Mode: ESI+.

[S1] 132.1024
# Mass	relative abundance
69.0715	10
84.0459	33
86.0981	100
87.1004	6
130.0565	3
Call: Composition C6H14NO2+; not identified further. A better scan would help confirm this. Elutes at 22 s.

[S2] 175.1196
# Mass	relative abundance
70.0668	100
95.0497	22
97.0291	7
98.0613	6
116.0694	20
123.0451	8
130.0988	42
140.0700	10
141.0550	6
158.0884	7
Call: [M+H]+ of C6H14N4O2; best candidate, uncertain: Arginine, NC(N)=NCCCC(N)C(=O)O. Much of the strong signal is not assigned to this ion. Elutes at 14 s.

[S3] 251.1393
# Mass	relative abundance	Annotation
117.0332	8	C8H5O+
118.0359	4
120.0806	15	C8H10N+
135.0440	27	C8H7O2+
135.0933	5
145.0295	23
152.1074	5	C9H14NO+ (C4H5NO2 lost)
163.0393	100	C9H7O3+ caffeoyl acylium
164.0433	7
196.0647	5
Call: Likely Caffeoyl putrescin, NCCCCNC(=O)C=Cc1ccc(O)c(O)c1 (C13H18N2O3, [M+H]+). Class: Cinnamic acids and derivatives. Elutes at 35 s.
Structure candidates for C13H18N2O3 [M+H]+, most likely first: Caffeoyl putrescin, NCCCCNC(=O)C=Cc1ccc(O)c(O)c1 (86%); something else (14%)

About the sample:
Source given for the study: food metagenome
Mass spectrometer: maXis
Study design: Untargeted LC-MS/MS metabolomics of a plate of diverse complex food samples from the Global FoodOmics project. Each run is a different food item extracted with ethanol; no treatment comparison is designed.
Preparation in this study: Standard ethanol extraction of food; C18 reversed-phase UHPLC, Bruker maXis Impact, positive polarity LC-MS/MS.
Material: food
Method: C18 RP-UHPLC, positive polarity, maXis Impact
Extract: ethanol
Food item: Potato
Dataset: GFOP - Food - Plate9 complex
Keywords: Global FoodOmics, GFOP, food, complex, metabolome, microbiome
